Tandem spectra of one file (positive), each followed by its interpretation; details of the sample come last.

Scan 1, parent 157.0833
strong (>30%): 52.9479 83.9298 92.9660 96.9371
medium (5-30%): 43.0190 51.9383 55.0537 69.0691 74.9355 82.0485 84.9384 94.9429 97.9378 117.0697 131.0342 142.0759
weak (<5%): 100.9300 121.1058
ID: Likely inorganic or metal-containing ion. Confidence 0.80.

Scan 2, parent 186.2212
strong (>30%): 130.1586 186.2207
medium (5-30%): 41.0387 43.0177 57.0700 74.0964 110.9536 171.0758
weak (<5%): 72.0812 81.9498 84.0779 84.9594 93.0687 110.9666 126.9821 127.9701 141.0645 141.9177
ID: Tentative composition C12H28N+. The call may need more than this one scan. Confidence 0.84.
Fragment ions: 41.0387 = C3H5+ | 57.0700 = C4H9+ | 74.0964 = C4H12N+ | 130.1586 = C8H20N+ (C4H8 lost) | 186.2207 = C12H28N+ (precursor)

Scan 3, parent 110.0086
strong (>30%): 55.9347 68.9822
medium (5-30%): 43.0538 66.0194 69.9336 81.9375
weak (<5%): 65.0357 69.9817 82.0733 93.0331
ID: Likely inorganic or metal-containing ion. Confidence 0.80.

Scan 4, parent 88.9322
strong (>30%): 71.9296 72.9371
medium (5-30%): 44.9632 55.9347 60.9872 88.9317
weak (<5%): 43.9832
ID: Likely inorganic or metal-containing ion. Confidence 0.80.

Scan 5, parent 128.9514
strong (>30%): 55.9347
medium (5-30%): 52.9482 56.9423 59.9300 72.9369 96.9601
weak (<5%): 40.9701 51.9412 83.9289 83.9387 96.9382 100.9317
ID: Likely inorganic or metal-containing ion. Confidence 0.80.

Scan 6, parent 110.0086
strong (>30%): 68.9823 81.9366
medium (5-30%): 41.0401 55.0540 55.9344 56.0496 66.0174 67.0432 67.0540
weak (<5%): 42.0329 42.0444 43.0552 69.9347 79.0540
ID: Likely inorganic or metal-containing ion. Confidence 0.80.

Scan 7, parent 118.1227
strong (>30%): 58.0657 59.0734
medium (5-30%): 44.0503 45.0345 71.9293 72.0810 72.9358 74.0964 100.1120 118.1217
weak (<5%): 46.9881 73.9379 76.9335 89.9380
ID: [M+H]+ of C6H15NO, probably N,N-Diethylethanolamine, CCN(CC)CCO. Likely class: Organonitrogen compounds. Confidence 0.79.
Ranked candidates for C6H15NO [M+H]+: N,N-Diethylethanolamine, CCN(CC)CCO 0.79 | not listed 0.21
Fragment ions: 44.0503 = C2H6N+ (C4H10O lost) | 58.0657 = C3H8N+ (C3H8O lost) | 72.0810 = C4H10N+ (C2H6O lost) | 74.0964 = C4H12N+ (C2H4O lost) | 100.1120 = C6H14N+ (H2O lost) | 118.1217 = C6H16NO+ (precursor)

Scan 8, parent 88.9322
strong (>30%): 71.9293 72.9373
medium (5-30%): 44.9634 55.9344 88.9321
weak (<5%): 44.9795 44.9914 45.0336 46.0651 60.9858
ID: Likely inorganic or metal-containing ion. Confidence 0.80.

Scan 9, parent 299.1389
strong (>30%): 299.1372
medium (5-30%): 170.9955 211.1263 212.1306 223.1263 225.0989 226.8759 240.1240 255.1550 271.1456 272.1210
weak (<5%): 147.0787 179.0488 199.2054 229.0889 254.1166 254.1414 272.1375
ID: C17H19N2O3+; most likely C17H18N2O3 as [M+H]+. No structure assigned.

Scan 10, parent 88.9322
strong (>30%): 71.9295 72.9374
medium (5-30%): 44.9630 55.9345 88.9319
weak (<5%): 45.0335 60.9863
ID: Likely inorganic or metal-containing ion. Confidence 0.80.

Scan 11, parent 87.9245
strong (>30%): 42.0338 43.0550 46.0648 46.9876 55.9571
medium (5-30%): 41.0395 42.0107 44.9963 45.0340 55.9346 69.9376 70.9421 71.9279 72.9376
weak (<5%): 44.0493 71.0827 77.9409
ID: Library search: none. Formula: undetermined.

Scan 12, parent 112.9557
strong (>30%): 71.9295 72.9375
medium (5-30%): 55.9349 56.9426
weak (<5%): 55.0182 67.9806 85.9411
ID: Likely inorganic or metal-containing ion. Confidence 0.80.

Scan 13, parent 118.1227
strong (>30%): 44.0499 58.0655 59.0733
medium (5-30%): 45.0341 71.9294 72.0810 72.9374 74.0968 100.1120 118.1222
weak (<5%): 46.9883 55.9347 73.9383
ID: [M+H]+ of C6H15NO, probably N,N-Diethylethanolamine, CCN(CC)CCO. Likely class: Organonitrogen compounds. Confidence 0.79.
Ranked candidates for C6H15NO [M+H]+: N,N-Diethylethanolamine, CCN(CC)CCO 0.79 | not listed 0.21
Fragment ions: 44.0499 = C2H6N+ (C4H10O lost) | 45.0341 = C2H5O+ (C4H11N lost) | 58.0655 = C3H8N+ (C3H8O lost) | 72.0810 = C4H10N+ (C2H6O lost) | 74.0968 = C4H12N+ (C2H4O lost) | 100.1120 = C6H14N+ (H2O lost) | 118.1222 = C6H16NO+ (precursor)

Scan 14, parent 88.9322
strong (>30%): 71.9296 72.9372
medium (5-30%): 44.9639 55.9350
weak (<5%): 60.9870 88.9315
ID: Likely inorganic or metal-containing ion. Confidence 0.80.

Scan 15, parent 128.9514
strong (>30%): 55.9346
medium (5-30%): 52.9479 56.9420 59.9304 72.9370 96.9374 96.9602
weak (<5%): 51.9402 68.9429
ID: Likely inorganic or metal-containing ion. Confidence 0.80.

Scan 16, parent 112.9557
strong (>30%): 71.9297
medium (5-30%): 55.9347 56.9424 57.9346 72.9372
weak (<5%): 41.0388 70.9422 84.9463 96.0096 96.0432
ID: Likely inorganic or metal-containing ion. Confidence 0.80.

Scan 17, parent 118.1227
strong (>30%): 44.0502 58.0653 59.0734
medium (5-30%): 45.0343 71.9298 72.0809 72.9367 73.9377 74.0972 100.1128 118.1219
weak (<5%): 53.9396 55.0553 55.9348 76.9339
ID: [M+H]+ of C6H15NO; best candidate, uncertain: N,N-Diethylethanolamine, CCN(CC)CCO. The call may need more than this one scan. Confidence 0.55.
Ranked candidates for C6H15NO [M+H]+: N,N-Diethylethanolamine, CCN(CC)CCO 0.55 | not listed 0.45
Fragment ions: 44.0502 = C2H6N+ (C4H10O lost) | 45.0343 = C2H5O+ (C4H11N lost) | 58.0653 = C3H8N+ (C3H8O lost) | 72.0809 = C4H10N+ (C2H6O lost) | 74.0972 = C4H12N+ (C2H4O lost) | 118.1219 = C6H16NO+ (precursor)

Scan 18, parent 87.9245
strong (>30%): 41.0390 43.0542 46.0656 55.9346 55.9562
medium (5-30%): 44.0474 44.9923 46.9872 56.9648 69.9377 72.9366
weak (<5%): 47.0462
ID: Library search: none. Formula: undetermined.

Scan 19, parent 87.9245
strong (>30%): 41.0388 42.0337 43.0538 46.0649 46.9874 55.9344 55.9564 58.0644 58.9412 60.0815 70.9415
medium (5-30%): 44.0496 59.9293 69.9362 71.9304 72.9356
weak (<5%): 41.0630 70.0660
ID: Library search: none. Formula: undetermined. Precursor loses CO to 59.9293.

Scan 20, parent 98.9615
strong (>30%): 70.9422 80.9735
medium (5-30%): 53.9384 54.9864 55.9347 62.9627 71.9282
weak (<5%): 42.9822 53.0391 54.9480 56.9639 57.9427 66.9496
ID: Likely inorganic or metal-containing ion. Confidence 0.80.

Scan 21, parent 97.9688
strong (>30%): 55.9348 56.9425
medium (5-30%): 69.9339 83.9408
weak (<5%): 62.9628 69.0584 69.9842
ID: Likely inorganic or metal-containing ion. Confidence 0.80.

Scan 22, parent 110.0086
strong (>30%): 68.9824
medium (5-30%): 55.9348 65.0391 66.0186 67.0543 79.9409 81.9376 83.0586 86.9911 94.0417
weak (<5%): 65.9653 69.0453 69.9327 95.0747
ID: Likely inorganic or metal-containing ion. Confidence 0.80.

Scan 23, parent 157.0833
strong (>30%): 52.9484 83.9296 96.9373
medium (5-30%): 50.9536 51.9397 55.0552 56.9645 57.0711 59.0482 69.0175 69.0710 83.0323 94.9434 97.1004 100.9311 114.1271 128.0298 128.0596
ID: Likely inorganic or metal-containing ion. Confidence 0.80.

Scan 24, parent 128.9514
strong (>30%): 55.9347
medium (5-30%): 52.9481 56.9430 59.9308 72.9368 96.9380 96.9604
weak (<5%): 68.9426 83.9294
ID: Likely inorganic or metal-containing ion. Confidence 0.80.

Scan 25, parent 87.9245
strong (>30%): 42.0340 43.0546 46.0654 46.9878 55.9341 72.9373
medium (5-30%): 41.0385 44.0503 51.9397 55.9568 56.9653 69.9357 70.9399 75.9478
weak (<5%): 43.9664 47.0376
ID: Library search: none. Formula: undetermined.

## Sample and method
Source: Homo sapiens
Mass spectrometer: 6545 Q-TOF LC/MS
Title: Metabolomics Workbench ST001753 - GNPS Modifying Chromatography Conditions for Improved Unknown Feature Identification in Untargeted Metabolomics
Keywords: GNPS
